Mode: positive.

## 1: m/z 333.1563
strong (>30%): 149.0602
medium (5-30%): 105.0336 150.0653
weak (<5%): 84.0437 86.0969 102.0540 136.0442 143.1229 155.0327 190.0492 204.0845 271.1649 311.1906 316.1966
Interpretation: Formula candidates: C16H21N4O4+ (59% of fragment height). RT 118 s.

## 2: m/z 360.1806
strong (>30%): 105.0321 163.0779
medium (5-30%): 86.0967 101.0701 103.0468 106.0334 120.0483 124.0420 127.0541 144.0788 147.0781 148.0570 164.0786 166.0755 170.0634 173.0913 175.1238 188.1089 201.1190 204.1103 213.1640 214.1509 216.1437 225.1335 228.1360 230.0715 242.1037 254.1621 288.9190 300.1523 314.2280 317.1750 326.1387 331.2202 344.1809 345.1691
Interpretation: Composition C20H26NO5+; not identified further. A better scan would help confirm this. Some main peaks are unassigned, so the spectrum may be mixed. RT 122 s.

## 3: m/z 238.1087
strong (>30%): 105.0338 [C7H5O+] 107.0495 [C7H7O+] 120.0820 [C8H10N+]
medium (5-30%): 84.9595 88.9505 90.9487 100.9903 103.0304 103.0534 105.0057 106.0419 114.0549 [C5H8NO2+] 118.0641 121.0844 132.0676 133.0679 133.1006 [C10H13+] 136.0771 149.0115 163.0767 [C10H11O2+] 164.0815 173.9905 174.9903 175.0788 181.0416 191.0216 192.9962 194.9924 195.0582 199.0050 203.0709 [C12H11O3+] 209.0359 211.1310 212.2219 213.8670 221.0844
Interpretation: C12H16NO4+; most likely C12H15NO4 as [M+H]+. No structure assigned. RT 119 s.

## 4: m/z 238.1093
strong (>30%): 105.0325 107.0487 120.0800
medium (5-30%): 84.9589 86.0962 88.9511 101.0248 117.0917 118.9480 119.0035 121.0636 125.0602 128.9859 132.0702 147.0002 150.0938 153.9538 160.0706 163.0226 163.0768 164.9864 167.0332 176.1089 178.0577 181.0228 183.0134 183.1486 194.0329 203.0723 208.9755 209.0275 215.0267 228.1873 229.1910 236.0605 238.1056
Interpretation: Best ion formula, uncertain: C12H16NO4+. A better scan would help confirm this. RT 123 s.

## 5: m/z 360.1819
strong (>30%): 163.0767 [C10H11O2+]
medium (5-30%): 84.0481 85.0280 [C4H5O2+] 86.0975 [C5H12N+] 89.0684 98.9751 105.0356 122.0671 128.8921 130.0519 143.9433 165.0567 185.1288 185.9366 187.1419 192.9721 201.1370 213.1547 229.0370 229.1167 230.0810 [C13H12NO3+] 243.1331 244.0005 276.9112 309.0041 341.1476
weak (<5%): 120.0640 139.0235 144.9924 165.1235 188.1474 247.0868 306.9952 310.9484 327.1158 332.2231
Interpretation: Best ion formula, uncertain: C20H26NO5+. RT 115 s.
Possible structures for C20H22O5 [M+NH4]+ (probability): 0.20 Di(propylene glycol) dibenzoate, CC(COCC(C)OC(=O)c1ccccc1)OC(=O)c1ccccc1; 0.80 none of these

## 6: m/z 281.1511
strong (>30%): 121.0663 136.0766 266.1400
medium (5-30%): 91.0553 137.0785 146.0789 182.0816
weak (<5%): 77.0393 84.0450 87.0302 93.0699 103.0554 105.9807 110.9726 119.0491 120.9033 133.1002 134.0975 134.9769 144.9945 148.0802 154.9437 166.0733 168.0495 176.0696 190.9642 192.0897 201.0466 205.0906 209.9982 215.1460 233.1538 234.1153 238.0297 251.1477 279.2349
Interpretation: C14H21N2O4+; most likely C14H20N2O4 as [M+H]+. No structure assigned. RT 122 s.

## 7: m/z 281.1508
strong (>30%): 121.0649 [C8H9O+] 136.0762 [C8H10NO+] 266.1393
medium (5-30%): 91.0528 120.0823 137.0792 146.0831 182.0815 [C9H12NO3+] 234.9906 281.1543
weak (<5%): 81.0695 86.0954 99.0487 105.0348 111.9786 119.0126 119.0514 136.0473 137.0480 147.0464 160.1044 165.0532 169.0962 177.0922 [C11H13O2+] 183.0887 188.9842 192.1062 197.9719 206.9987 223.1420 235.0242 235.1442 [C13H19N2O2+] 239.0370 243.1487 262.1126 264.1351
Interpretation: Composition C14H21N2O4+; not identified further. Likely class: Carboxylic acids and derivatives. RT 120 s.

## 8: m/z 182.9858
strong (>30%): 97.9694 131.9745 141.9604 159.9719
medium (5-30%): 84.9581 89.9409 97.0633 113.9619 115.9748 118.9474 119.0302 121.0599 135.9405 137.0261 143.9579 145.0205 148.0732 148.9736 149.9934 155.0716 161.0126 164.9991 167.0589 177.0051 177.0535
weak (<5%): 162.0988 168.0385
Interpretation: Reads as inorganic or metal-containing ion. A better scan would help confirm this. RT 121 s.

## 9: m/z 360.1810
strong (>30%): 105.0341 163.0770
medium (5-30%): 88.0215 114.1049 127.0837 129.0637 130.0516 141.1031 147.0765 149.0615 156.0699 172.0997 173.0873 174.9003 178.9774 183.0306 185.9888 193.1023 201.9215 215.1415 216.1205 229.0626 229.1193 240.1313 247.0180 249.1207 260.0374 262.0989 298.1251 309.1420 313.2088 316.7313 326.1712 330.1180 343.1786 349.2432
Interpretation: Best ion formula, uncertain: C20H26NO5+. Some main peaks are unassigned, so the spectrum may be mixed. RT 116 s.

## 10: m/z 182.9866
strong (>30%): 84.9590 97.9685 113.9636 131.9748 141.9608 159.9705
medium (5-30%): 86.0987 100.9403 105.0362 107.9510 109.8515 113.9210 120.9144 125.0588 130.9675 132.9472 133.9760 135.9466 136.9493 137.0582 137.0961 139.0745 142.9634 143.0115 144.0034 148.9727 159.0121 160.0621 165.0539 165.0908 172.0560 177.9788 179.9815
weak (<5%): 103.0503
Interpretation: Reads as inorganic or metal-containing ion. RT 120 s.

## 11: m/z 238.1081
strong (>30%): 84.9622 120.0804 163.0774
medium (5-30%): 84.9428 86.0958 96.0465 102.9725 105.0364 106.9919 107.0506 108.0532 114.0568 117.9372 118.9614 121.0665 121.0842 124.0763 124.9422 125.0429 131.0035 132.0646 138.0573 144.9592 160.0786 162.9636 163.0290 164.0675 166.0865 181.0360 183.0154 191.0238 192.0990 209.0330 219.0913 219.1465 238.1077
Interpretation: Best ion formula, uncertain: C12H16NO4+. RT 117 s.

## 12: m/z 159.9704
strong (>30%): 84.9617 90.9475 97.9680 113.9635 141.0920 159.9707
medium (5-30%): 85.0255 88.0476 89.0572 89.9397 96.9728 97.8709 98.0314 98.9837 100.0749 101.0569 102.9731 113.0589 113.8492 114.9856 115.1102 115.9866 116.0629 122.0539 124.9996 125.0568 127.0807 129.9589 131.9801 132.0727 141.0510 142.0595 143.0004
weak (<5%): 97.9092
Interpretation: Best ion formula, uncertain: C4H2NO4S+. A better scan would help confirm this. Some main peaks are unassigned, so the spectrum may be mixed. RT 112 s.

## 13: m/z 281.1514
strong (>30%): 121.0645 [C8H9O+] 136.0760 [C8H10NO+] 266.1408
medium (5-30%): 91.0532 92.0579 93.0712 120.0802 [C8H10N+] 146.0823 [C6H12NO3+] 182.0867 234.1135 [C13H16NO3+] 234.9892 235.1416 281.1502 [precursor]
weak (<5%): 84.0417 87.0310 101.8528 103.0553 [C8H7+] 110.0745 111.1243 116.0696 121.9689 134.0948 136.1201 183.0763 188.9823 193.0067 204.0885 205.9747 206.1129 209.0675 216.1137 243.1445 246.1304 248.1331 256.0875 261.1466
Interpretation: C14H21N2O4+; most likely C14H20N2O4 as [M+H]+. No structure assigned. A better scan would help confirm this. RT 121 s.

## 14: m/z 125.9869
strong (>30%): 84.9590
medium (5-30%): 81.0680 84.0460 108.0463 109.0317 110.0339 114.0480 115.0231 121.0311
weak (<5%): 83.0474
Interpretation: Likely calcium adduct ion: CaC3H4NO2+. RT 118 s.

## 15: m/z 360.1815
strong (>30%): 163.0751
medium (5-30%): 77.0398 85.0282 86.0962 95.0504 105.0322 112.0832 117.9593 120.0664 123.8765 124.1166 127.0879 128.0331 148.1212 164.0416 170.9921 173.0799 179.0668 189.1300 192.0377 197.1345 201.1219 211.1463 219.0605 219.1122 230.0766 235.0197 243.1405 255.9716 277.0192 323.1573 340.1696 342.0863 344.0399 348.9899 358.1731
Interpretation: Best ion formula, uncertain: C20H26NO5+. RT 118 s.

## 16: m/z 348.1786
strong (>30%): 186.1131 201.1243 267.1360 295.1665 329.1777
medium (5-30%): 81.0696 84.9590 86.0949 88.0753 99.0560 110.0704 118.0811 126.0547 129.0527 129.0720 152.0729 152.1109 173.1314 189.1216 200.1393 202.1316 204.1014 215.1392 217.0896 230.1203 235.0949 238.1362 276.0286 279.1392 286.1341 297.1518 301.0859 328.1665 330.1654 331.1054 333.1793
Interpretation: Small ions: 99.0560 C4H7N2O+, 88.0753 C4H10NO+, 81.0696 C6H9+. RT 114 s.

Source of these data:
Organism or sample type: Homo sapiens
MS platform: maXis
Extract: ethanol extraction
Material: stool
Clinical group: rotavirus vaccine non-responder
Recent antibiotic use: Never
Dataset: CMI - UVA Fecal Metabolomics 10.11.2018
Keywords: CMI, GNPS, Fecal, Metabolomics
Repository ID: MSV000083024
